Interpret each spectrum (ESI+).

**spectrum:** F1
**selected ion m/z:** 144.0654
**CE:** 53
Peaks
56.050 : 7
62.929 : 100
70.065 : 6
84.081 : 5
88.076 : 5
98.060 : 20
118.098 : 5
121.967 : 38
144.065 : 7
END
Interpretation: Tentative composition C6H10NO3+. Some main peaks are unassigned, so the spectrum may be mixed. Retention time: 5.4 min.

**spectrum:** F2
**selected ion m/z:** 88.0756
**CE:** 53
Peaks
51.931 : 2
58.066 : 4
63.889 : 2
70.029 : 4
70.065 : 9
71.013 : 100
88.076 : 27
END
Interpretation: Composition C4H10NO+; not identified further. This scan alone may not settle the call. Some main peaks are unassigned, so the spectrum may be mixed. The spectrum may be mixed. Retention time: 5.3 min.

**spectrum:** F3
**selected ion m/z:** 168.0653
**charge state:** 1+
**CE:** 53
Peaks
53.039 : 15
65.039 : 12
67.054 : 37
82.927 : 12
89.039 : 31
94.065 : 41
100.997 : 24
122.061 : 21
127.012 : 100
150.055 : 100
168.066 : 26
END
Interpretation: [M+H]+ of C8H9NO3, probably Pyridoxal, Cc1ncc(CO)c(C=O)c1O. Class: Pyridines and derivatives. (p = 0.75). Retention time: 5.3 min.
Assigned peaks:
- 53.039: C4H5+
- 65.039: C5H5+
- 67.054: C5H7+
- 89.039: C7H5+
- 94.065: C6H8N+
- 122.061: C7H8NO+
- 150.055: C8H8NO2+
- 168.066: C8H10NO3+ precursor
Candidates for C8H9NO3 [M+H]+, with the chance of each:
- Pyridoxal, Cc1ncc(CO)c(C=O)c1O, p=75%
- something else, p=25%

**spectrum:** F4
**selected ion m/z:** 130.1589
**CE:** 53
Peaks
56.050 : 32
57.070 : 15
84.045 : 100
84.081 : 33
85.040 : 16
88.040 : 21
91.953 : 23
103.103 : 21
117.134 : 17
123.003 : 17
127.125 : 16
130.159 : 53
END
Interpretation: Tentative composition C8H20N+. Some main peaks are unassigned, so the spectrum may be mixed. The spectrum may be mixed. Retention time: 5.4 min.

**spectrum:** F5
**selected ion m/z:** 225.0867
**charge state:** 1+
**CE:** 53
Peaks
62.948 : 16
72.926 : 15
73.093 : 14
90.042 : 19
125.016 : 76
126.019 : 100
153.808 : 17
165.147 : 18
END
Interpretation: Tentative composition C10H13N2O4+. This scan alone may not settle the call. Some main peaks are unassigned, so the spectrum may be mixed. Retention time: 5.3 min.

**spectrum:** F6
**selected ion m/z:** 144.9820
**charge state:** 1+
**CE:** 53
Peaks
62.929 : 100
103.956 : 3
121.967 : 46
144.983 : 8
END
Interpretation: Reads as inorganic or metal-containing ion. (p = 0.80). Retention time: 5.4 min.

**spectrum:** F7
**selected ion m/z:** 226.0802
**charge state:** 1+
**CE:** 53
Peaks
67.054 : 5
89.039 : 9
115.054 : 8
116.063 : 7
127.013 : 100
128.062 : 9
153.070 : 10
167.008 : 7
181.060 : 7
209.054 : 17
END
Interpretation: Composition C12H15ClNO+; not identified further. The selected precursor is its M+2 isotope peak. Retention time: 5.4 min.

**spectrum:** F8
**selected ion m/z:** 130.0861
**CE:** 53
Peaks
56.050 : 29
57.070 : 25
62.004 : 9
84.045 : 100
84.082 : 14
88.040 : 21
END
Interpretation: Tentatively Pipecolic acid, O=C(O)C1CCCCN1 (C6H11NO2, [M+H]+). Class: Carboxylic acids and derivatives. (p = 0.62) The spectrum may be mixed. Retention time: 5.3 min.
Assigned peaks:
- 56.050: C3H6N+
- 57.070: C4H9+
- 84.045: C4H6NO+
- 84.082: C5H10N+
- 88.040: C3H6NO2+
Candidates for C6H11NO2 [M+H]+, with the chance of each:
- Pipecolic acid, O=C(O)C1CCCCN1, p=62%
- something else, p=38%

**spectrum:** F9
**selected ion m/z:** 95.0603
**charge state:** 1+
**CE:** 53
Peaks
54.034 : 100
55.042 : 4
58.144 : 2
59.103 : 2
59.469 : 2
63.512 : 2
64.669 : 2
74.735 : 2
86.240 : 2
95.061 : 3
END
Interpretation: Composition C5H7N2+; not identified further. (p = 1.00). Retention time: 5.4 min.
Assigned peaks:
- 54.034: C3H4N+
- 95.061: C5H7N2+ precursor

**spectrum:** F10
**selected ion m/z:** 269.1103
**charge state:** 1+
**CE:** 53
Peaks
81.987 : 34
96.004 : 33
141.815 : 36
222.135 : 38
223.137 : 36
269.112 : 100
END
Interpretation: Composition C10H18N2NaO5+; not identified further. This ion alone may not settle the call. Some main peaks are unassigned, so the spectrum may be mixed. Retention time: 5.3 min.

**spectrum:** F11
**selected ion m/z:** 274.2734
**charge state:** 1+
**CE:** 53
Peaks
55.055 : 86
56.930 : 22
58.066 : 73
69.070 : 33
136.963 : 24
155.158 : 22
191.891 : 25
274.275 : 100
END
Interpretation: Tentative composition C16H36NO2+. (p = 0.68). Retention time: 5.3 min.
Assigned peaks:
- 55.055: C4H7+
- 58.066: C3H8N+
- 69.070: C5H9+
- 274.275: C16H36NO2+ precursor

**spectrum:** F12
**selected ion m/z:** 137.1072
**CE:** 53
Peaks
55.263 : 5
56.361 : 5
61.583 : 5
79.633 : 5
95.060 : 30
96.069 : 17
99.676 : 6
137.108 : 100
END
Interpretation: Likely formula C8H12N2 ([M+H]+, ion C8H13N2+). (p = 0.83). Retention time: 5.3 min.
Assigned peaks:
- 95.060: C5H7N2+
- 137.108: C8H13N2+ precursor

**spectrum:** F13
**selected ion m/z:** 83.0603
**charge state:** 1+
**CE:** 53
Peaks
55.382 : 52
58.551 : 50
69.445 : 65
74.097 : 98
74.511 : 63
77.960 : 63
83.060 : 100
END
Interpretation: Composition C4H7N2+; not identified further. This scan alone may not settle the call. Some main peaks are unassigned, so the spectrum may be mixed. Retention time: 5.3 min.

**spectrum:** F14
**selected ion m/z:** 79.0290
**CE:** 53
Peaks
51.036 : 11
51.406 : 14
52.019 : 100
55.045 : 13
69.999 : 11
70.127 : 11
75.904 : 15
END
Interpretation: Likely formula C4H2N2 ([M+H]+, ion C4H3N2+). This scan alone may not settle the call. (p = 0.80). Retention time: 5.3 min.
Assigned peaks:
- 52.019: C3H2N+
Candidates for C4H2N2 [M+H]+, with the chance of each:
- fumaronitrile, N#CC=CC#N, p=37%
- something else, p=63%

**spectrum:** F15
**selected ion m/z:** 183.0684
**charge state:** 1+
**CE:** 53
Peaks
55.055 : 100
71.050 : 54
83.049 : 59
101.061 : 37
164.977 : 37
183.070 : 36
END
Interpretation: Tentative composition C6H15O4S+. (p = 0.74). Retention time: 5.3 min.
Assigned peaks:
- 55.055: C4H7+
- 71.050: C4H7O+
- 83.049: C5H7O+
- 101.061: C5H9O2+
- 183.070: C6H15O4S+ precursor

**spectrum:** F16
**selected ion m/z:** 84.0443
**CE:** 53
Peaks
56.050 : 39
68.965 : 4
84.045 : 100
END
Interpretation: Likely formula C4H5NO ([M+H]+, ion C4H6NO+). This scan alone may not settle the call. (p = 0.75) The spectrum may be mixed. Retention time: 5.3 min.
Assigned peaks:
- 56.050: C3H6N+
- 84.045: C4H6NO+ precursor

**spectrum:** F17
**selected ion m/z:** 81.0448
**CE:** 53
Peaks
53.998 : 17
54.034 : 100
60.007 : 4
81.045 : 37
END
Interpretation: Tentative composition C4H5N2+. (p = 0.52). Retention time: 5.3 min.
Assigned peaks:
- 54.034: C3H4N+
- 81.045: C4H5N2+ precursor
Candidates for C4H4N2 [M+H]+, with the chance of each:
- Pyrimidine, c1cncnc1, p=37%
- Pyrazine, c1cnccn1, p=4%
- something else, p=59%

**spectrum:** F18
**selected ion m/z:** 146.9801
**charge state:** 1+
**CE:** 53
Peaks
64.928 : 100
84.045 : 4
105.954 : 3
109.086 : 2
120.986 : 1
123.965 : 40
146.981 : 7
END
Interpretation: Reads as inorganic or metal-containing ion. (p = 0.80). Retention time: 5.3 min.

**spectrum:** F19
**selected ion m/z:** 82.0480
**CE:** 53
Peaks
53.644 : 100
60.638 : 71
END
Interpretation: Tentative composition C4H5N2+. The selected precursor is its M+1 isotope peak. Retention time: 5.4 min.

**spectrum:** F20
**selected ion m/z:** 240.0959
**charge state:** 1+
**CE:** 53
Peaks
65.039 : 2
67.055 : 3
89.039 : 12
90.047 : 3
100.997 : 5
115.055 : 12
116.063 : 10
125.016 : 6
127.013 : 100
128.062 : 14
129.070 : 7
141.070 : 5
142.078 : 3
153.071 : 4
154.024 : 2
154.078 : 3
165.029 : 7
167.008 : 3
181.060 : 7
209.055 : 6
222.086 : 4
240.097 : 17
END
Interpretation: Composition C13H17ClNO+; not identified further. The selected precursor is its M+2 isotope peak. Retention time: 5.4 min.

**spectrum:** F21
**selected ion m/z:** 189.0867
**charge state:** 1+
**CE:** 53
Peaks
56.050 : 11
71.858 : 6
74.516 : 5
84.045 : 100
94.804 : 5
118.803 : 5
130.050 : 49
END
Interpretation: Tentatively Aceglutamide, CC(=O)NC(CCC(N)=O)C(=O)O (C7H12N2O4, [M+H]+). (p = 0.68). Retention time: 5.4 min.
Assigned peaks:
- 56.050: C3H6N+
- 84.045: C4H6NO+
- 130.050: C5H8NO3+
Candidates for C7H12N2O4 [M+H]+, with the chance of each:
- Aceglutamide, CC(=O)NC(CCC(N)=O)C(=O)O, p=68%
- something else, p=32%

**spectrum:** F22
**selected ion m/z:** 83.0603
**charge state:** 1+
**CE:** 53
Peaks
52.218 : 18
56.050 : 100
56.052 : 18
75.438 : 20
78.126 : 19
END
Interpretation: Composition C4H7N2+; not identified further. This scan alone may not settle the call. (p = 0.98). Retention time: 5.4 min.
Assigned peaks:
- 56.050: C3H6N+
Candidates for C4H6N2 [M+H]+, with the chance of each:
- Fomepizole, Cc1cn[nH]c1, p=19%
- 1-Methylimidazole, Cn1ccnc1, p=5%
- something else, p=76%

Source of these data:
Sample origin: Rattus norvegicus
Mass spectrometer: Thermo Q Exactive Orbitrap
Study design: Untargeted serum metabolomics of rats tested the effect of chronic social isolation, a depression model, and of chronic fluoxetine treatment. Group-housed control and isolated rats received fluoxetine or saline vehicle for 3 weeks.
This injection: health: chronic social isolation (depression model); time: 3 weeks treatment; material: serum; treatment: vehicle (saline); chromatography: HILIC; SeQuant ZIC-HILIC (150 x 2.1mm,5um)
Title: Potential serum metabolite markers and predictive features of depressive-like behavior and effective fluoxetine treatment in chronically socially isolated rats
